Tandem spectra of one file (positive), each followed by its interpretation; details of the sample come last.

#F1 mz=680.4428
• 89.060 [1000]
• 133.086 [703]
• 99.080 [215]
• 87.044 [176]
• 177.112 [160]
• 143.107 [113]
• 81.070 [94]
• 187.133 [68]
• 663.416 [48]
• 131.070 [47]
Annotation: [M+NH4]+ of C30H62O15; a weak lead is OCCOCCOCCOCCOCCOCCOCCCCOCCOCCOCCOCCOCCOCCOCCO or something close to it. Likely class: Organooxygen compounds. Elutes at 5.7 min.
Peaks:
  81.070: C6H9+
  87.044: C4H7O2+
  89.060: C4H9O2+
  99.080: C6H11O+
  131.070: C6H11O3+
  133.086: C6H13O3+
  143.107: C8H15O2+
  177.112: C8H17O4+
  187.133: C10H19O3+
  663.416: C30H63O15+ loss of NH3
Possible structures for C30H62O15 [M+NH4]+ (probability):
  CCOCCOCCOCCOCCOCCOCCOCCOCCOCCOCCOCCOCCOCCOCCO (0.30)
  OCCOCCOCCOCCOCCOCCOCCCCOCCOCCOCCOCCOCCOCCOCCO (0.17)
  not listed (0.53)

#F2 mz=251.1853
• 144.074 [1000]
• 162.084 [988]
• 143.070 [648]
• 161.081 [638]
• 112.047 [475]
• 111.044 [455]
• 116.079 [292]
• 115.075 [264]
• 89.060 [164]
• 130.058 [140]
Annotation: Ion C12H27O5+, likely [M+H]+ of C12H26O5; structure open. Some main peaks are unassigned, so the spectrum may be mixed. Elutes at 5.8 min.

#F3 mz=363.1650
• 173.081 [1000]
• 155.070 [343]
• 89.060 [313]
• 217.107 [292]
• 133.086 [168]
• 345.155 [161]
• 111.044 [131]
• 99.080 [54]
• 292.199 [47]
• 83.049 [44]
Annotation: [M+H]+ of C16H26O9; best candidate, uncertain: O=C(O)CCCCC(=O)OCCOCCOC(=O)CCCCC(=O)O. Likely class: Carboxylic acids and derivatives. Elutes at 5.8 min.
Peaks:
  83.049: C5H7O+
  89.060: C4H9O2+
  99.080: C6H11O+
  111.044: C6H7O2+
  133.086: C6H13O3+
  155.070: C8H11O3+
  173.081: C8H13O4+
  217.107: C10H17O5+
  345.155: C16H25O8+ loss of H2O
Possible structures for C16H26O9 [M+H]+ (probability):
  O=C(O)CCCCC(=O)OCCOCCOC(=O)CCCCC(=O)O (0.57)
  not listed (0.43)

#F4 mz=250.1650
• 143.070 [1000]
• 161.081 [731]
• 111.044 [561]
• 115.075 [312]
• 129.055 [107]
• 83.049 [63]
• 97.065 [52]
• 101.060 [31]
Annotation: Ion C11H24NO5+, likely [M+NH4]+ of C11H20O5; structure open. Elutes at 5.8 min.
Peaks:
  83.049: C5H7O+
  97.065: C6H9O+
  111.044: C6H7O2+
  115.075: C6H11O2+
  161.081: C7H13O4+ loss of C4H11NO
Possible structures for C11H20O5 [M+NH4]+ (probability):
  7-(4-hydroxybutoxy)-7-oxoheptanoic acid, O=C(O)CCCCCC(=O)OCCCCO (0.11)
  6-O-(4-hydroxybutyl) 1-O-methyl hexanedioate, COC(=O)CCCCC(=O)OCCCCO (0.08)
  not listed (0.81)

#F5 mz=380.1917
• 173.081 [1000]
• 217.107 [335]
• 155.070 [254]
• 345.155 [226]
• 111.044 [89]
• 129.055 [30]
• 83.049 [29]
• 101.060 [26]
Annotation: [M+NH4]+ of C16H26O9, probably O=C(O)CCCCC(=O)OCCOCCOC(=O)CCCCC(=O)O. Likely class: Carboxylic acids and derivatives. Elutes at 5.8 min.
Peaks:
  111.044: C6H7O2+
  155.070: C8H11O3+
  173.081: C8H13O4+ (piece *CCOC(=O)CCCCC(=O)O)
  217.107: C10H17O5+ (piece *CCOCCOC(=O)CCCCC(=O)O)
  345.155: C16H25O8+ loss of H2O + NH3
Possible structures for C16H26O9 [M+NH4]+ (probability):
  O=C(O)CCCCC(=O)OCCOCCOC(=O)CCCCC(=O)O (0.79)
  not listed (0.21)

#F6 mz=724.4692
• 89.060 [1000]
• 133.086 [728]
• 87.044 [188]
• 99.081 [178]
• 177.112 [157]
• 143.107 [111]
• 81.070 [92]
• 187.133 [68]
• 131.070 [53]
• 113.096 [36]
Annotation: Ion C32H70NO16+, likely [M+NH4]+ of C32H66O16; structure open. Likely class: Organooxygen compounds. Elutes at 5.8 min.
Peaks:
  81.070: C6H9+
  87.044: C4H7O2+
  89.060: C4H9O2+
  99.081: C6H11O+
  131.070: C6H11O3+
  133.086: C6H13O3+
  143.107: C8H15O2+
  177.112: C8H17O4+
  187.133: C10H19O3+

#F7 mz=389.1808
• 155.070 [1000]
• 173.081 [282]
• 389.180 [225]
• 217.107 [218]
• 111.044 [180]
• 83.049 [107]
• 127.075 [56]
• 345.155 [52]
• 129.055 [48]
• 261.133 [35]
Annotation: [M+H]+ of C18H28O9; a weak lead is 1,4,7,14,17-pentaoxacyclotricosane-8,13,18,23-tetrone, O=C1CCCCC(=O)OCCOC(=O)CCCCC(=O)OCCOCCO1 or something close to it. Likely class: Carboxylic acids and derivatives. Elutes at 5.9 min.
Peaks:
  83.049: C5H7O+
  111.044: C6H7O2+
  127.075: C7H11O2+
  155.070: C8H11O3+
  173.081: C8H13O4+
  217.107: C10H17O5+
  345.155: C16H25O8+ loss of C2H4O
  389.180: C18H29O9+ precursor
Possible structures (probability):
  1,4,7,14,17-pentaoxacyclotricosane-8,13,18,23-tetrone, O=C1CCCCC(=O)OCCOC(=O)CCCCC(=O)OCCOCCO1 as [M+H]+ (0.12)
  O=C(CCCCC(=O)OCCOC(=O)CCCCC(=O)OCCO)OCCO as [M+H-H2O]+ (0.05)
  O=C(O)CCCCC(=O)OCCOCCOCCOC(=O)CCCCC(=O)O as [M+H-H2O]+ (0.04)
  not listed (0.79)

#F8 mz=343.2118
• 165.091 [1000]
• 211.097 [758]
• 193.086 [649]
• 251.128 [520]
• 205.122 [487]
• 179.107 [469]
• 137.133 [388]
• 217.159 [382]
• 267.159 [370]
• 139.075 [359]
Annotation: Ion C18H31O6+, likely [M+H]+ of C18H30O6; structure open. Elutes at 5.9 min.
Peaks:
  137.133: C10H17+
  139.075: C8H11O2+
  165.091: C10H13O2+
  179.107: C11H15O2+
  211.097: C11H15O4+
  217.159: C15H21O+
  267.159: C15H23O4+ loss of C3H8O2

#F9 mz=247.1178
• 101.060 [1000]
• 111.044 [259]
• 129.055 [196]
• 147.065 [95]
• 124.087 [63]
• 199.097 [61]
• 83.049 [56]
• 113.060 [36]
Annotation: Best ion formula, uncertain: C11H19O6+. Elutes at 6.0 min.
Peaks:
  83.049: C5H7O+
  101.060: C5H9O2+
  111.044: C6H7O2+
  147.065: C6H11O4+
  199.097: C10H15O4+ loss of CH4O2

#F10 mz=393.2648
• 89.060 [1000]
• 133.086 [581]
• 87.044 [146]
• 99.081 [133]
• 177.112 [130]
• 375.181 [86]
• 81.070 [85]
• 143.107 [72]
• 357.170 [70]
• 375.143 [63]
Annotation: Best ion formula, uncertain: C23H37O5+. Elutes at 6.0 min.
Peaks:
  81.070: C6H9+
  87.044: C4H7O2+
  99.081: C6H11O+
  143.107: C8H15O2+

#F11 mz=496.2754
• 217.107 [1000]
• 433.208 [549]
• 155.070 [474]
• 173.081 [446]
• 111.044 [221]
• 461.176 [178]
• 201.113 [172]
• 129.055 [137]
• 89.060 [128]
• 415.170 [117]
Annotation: Best ion formula, uncertain: C22H42NO11+. Elutes at 6.0 min.
Peaks:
  89.060: C4H9O2+
  111.044: C6H7O2+
  155.070: C8H11O3+
  173.081: C8H13O4+
  201.113: C10H17O4+
  217.107: C10H17O5+
  433.208: C20H33O10+ loss of C2H9NO

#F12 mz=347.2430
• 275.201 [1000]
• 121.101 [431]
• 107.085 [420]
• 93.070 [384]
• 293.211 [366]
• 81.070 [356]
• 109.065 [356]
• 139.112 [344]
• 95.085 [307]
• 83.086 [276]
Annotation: Tentatively the lipid FA 18:1;O4 (C18H34O6, [M+H]+). Elutes at 6.0 min.
Peaks:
  81.070: C6H9+
  83.086: C6H11+
  93.070: C7H9+
  95.085: C7H11+
  107.085: C8H11+
  109.065: C7H9O+
  121.101: C9H13+
  139.112: C9H15O+
  275.201: C18H27O2+ loss of H8O4
  293.211: C18H29O3+ loss of 3 H2O

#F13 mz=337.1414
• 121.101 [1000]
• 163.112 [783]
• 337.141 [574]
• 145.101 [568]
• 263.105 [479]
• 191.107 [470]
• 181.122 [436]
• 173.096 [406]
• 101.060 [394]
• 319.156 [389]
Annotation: Best ion formula, uncertain: C16H26KO5+. Another ion of the same compound would help confirm this. Elutes at 6.1 min.
Peaks:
  101.060: C5H9O2+
  121.101: C9H13+
  145.101: C11H13+
  163.112: C11H15O+
  173.096: C12H13O+
  181.122: C11H17O2+
  191.107: C12H15O2+
  263.105: C13H20KO3+ loss of C3H6O2
  337.141: C16H26KO5+ precursor

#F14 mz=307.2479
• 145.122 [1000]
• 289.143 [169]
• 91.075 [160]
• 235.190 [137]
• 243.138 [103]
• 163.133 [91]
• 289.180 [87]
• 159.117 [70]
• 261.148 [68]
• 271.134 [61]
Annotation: Best ion formula, uncertain: C16H35O5+. This scan alone may not settle the call. Elutes at 6.1 min.
Peaks:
  91.075: C4H11O2+
  145.122: C8H17O2+
  159.117: C12H15+
  163.133: C8H19O3+
  235.190: C12H27O4+ loss of C4H8O

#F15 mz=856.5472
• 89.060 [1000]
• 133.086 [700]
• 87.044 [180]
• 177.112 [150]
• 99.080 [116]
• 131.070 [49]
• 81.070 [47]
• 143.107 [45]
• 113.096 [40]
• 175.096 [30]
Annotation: Best ion formula, uncertain: C38H82NO19+. Likely class: Organooxygen compounds. Elutes at 6.1 min.
Peaks:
  81.070: C6H9+
  87.044: C4H7O2+
  89.060: C4H9O2+
  99.080: C6H11O+
  113.096: C7H13O+
  131.070: C6H11O3+
  133.086: C6H13O3+
  143.107: C8H15O2+
  177.112: C8H17O4+
Possible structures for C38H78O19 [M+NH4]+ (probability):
  CCC(CO)(COCCOCCOCCOCCOCCOCCOCCOCCO)COCCOCCOCCOCCOCCOCCOCCOCCO (in silico) (0.08)
  OCCOCCOCCOCCOCCOCCOCCOCCOCCCCOCCOCCOCCOCCOCCOCCOCCOCCOCCO (0.04)
  not listed (0.88)

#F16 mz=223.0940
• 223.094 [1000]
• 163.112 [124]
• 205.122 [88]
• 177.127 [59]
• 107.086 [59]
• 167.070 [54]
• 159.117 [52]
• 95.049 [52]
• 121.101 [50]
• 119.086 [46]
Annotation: Ion C10H16NaO4+, likely [M+Na]+ of C10H16O4; structure open. Elutes at 6.1 min.
Peaks:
  95.049: C6H7O+
  107.086: C8H11+
  119.086: C9H11+
  121.101: C9H13+
  167.070: C9H11O3+ loss of CH5NaO
  223.094: C10H16NaO4+ precursor

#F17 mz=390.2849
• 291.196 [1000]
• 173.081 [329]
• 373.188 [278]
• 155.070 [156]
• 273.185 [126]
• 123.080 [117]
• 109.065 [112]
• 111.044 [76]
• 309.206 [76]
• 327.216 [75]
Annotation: Ion C20H40NO6+, likely [M+NH4]+ of C20H36O6; structure open. Elutes at 6.2 min.
Peaks:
  109.065: C7H9O+
  111.044: C6H7O2+
  123.080: C8H11O+
  155.070: C8H11O3+
  173.081: C8H13O4+
  273.185: C18H25O2+
  291.196: C18H27O3+ loss of C2H13NO3
  309.206: C18H29O4+ loss of C2H11NO2
  327.216: C18H31O5+ loss of C2H9NO

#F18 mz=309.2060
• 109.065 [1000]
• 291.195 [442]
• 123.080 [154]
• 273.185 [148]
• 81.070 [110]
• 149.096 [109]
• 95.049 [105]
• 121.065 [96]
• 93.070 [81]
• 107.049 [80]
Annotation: [M+H]+ of C18H28O4; a weak lead is 16-B1-PhytoP (LMFA02030004), CCC(O)C=CC1=C(CCCCCCCC(=O)O)C(=O)CC1 or something close to it. Elutes at 6.2 min.
Peaks:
  81.070: C6H9+
  93.070: C7H9+
  95.049: C6H7O+
  107.049: C7H7O+
  109.065: C7H9O+
  121.065: C8H9O+
  123.080: C8H11O+
  149.096: C10H13O+
  273.185: C18H25O2+ loss of 2 H2O
  291.195: C18H27O3+ loss of H2O

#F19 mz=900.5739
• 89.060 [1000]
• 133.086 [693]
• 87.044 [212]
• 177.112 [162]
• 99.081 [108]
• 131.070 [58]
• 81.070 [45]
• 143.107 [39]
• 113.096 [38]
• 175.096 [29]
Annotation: Best ion formula, uncertain: C40H86NO20+. Elutes at 6.2 min.
Peaks:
  81.070: C6H9+
  87.044: C4H7O2+
  89.060: C4H9O2+
  99.081: C6H11O+
  131.070: C6H11O3+
  133.086: C6H13O3+
  177.112: C8H17O4+

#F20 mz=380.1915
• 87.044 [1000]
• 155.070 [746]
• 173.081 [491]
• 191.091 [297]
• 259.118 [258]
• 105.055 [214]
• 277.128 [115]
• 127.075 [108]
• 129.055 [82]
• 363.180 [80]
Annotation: [M+NH4]+ of C16H26O9; best candidate, uncertain: CC(O)CC(=O)OC(C)CC(=O)OC(C)CC(=O)OC(C)CC(=O)O. Likely class: Carboxylic acids and derivatives. Elutes at 6.3 min.
Peaks:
  87.044: C4H7O2+
  105.055: C4H9O3+
  127.075: C7H11O2+
  155.070: C8H11O3+
  173.081: C8H13O4+
  191.091: C8H15O5+
  259.118: C12H19O6+
  277.128: C12H21O7+
Possible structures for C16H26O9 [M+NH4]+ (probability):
  CC(O)CC(=O)OC(C)CC(=O)OC(C)CC(=O)OC(C)CC(=O)O (0.70)
  not listed (0.30)

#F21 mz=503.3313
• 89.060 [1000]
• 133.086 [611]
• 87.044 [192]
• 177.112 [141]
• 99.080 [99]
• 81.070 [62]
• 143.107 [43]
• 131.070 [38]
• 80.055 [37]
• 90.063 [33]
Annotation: Small ions: 133.086 C6H13O3+, 99.080 C6H11O+, 89.060 C4H9O2+, 87.044 C4H7O2+, 81.070 C6H9+. Elutes at 6.3 min.

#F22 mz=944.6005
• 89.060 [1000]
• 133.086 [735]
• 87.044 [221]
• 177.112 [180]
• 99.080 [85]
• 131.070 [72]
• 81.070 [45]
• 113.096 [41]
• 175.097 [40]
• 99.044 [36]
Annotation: Best ion formula, uncertain: C42H90NO21+. Elutes at 6.3 min.
Peaks:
  81.070: C6H9+
  87.044: C4H7O2+
  89.060: C4H9O2+
  99.080: C6H11O+
  113.096: C7H13O+
  131.070: C6H11O3+
  133.086: C6H13O3+
  177.112: C8H17O4+

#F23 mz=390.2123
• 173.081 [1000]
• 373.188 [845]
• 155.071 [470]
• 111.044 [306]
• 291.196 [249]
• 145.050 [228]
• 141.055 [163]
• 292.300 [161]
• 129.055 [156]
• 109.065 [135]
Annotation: Ion C18H32NO8+, likely [M+NH4]+ of C18H28O8; structure open. Elutes at 6.3 min.
Peaks:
  109.065: C7H9O+
  111.044: C6H7O2+
  141.055: C7H9O3+
  145.050: C6H9O4+
  155.071: C8H11O3+
  173.081: C8H13O4+

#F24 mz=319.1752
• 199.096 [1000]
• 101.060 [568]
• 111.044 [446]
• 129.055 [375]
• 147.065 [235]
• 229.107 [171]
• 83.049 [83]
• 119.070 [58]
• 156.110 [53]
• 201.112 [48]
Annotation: Ion C15H27O7+, likely [M+H]+ of C15H26O7; structure open. Elutes at 6.4 min.
Peaks:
  83.049: C5H7O+
  101.060: C5H9O2+
  111.044: C6H7O2+
  119.070: C5H11O3+
  147.065: C6H11O4+
  199.096: C10H15O4+
  201.112: C10H17O4+
  229.107: C11H17O5+ loss of C4H10O2

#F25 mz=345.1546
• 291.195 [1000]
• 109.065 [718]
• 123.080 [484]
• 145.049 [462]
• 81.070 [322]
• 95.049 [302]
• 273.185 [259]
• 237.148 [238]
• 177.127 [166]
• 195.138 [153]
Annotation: Ion C16H25O8+, likely [M+H]+ of C16H24O8; structure open. This scan alone may not settle the call. Elutes at 6.4 min.
Peaks:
  81.070: C6H9+
  95.049: C6H7O+
  109.065: C7H9O+
  123.080: C8H11O+
  145.049: C6H9O4+
  177.127: C12H17O+
  195.138: C12H19O2+

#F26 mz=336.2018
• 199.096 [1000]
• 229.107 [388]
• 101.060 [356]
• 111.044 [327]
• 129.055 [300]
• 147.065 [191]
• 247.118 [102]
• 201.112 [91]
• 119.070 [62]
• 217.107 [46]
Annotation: Ion C15H30NO7+, likely [M+NH4]+ of C15H26O7; structure open. Some main peaks are unassigned, so the spectrum may be mixed. Elutes at 6.4 min.

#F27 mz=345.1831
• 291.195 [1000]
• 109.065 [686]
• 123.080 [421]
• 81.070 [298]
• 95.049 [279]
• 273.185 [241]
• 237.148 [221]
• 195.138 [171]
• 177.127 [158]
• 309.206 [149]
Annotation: Mass differences fit HCl to 309.206. Small ions: 123.080 C8H11O+, 109.065 C7H9O+, 95.049 C6H7O+, 81.070 C6H9+. Elutes at 6.4 min.

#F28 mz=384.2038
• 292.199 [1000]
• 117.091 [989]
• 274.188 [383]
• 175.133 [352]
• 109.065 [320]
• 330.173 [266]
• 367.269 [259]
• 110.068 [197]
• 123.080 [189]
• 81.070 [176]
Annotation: Mass differences fit 3 H2O to 330.173. Small ions: 123.080 C8H11O+, 117.091 C6H13O2+, 109.065 C7H9O+, 81.070 C6H9+. Elutes at 6.4 min.

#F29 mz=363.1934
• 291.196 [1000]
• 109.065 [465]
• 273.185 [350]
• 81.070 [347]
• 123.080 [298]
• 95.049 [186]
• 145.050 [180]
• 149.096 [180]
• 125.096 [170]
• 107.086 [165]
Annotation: Small ions: 149.096 C10H13O+, 145.050 C6H9O4+, 125.096 C8H13O+, 123.080 C8H11O+, 109.065 C7H9O+, 107.086 C8H11+, 95.049 C6H7O+, 81.070 C6H9+. Ranked ion formulas (unconfirmed): C19H32KO4+ (92% of fragment height); C22H28NaO3+ (87% of fragment height). Elutes at 6.4 min.

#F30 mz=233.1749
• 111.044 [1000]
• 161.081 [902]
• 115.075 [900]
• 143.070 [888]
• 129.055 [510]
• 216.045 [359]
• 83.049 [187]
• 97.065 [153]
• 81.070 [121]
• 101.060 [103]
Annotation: Ion C12H25O4+, likely [M+H]+ of C12H24O4; structure open. Elutes at 6.5 min.
Peaks:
  81.070: C6H9+
  83.049: C5H7O+
  97.065: C6H9O+
  101.060: C5H9O2+
  111.044: C6H7O2+
  115.075: C6H11O2+
  161.081: C7H13O4+ loss of C5H12

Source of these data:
Source given for the study: environmental samples
Acquired on: Q Exactive
Study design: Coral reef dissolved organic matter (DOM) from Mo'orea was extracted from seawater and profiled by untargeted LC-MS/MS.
Method: Q Exactive LC-MS/MS, PPL extract
Setting: coral reef, Mo'orea
Material: seawater DOM (PPL extract)
Dataset: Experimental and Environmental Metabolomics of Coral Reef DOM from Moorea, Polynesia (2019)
